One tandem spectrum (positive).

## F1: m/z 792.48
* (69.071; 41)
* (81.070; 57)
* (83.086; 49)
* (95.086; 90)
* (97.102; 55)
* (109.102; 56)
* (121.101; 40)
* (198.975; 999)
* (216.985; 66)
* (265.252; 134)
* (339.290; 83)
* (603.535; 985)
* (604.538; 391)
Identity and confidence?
Low-mass fragments fit 109.102 C8H13+, 97.102 C7H13+, 95.086 C7H11+, 81.070 C6H9+. Eluted at 1387 s.

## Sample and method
Sample origin: Nostoc punctiforme
Mass spectrometer: Q Exactive
Preparation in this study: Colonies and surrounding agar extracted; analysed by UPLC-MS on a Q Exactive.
Genotype: wild type
Strain: ATCC 29133 (PCC 73102)
Dataset: Nostoc punctiforme ATCC 29133
MassIVE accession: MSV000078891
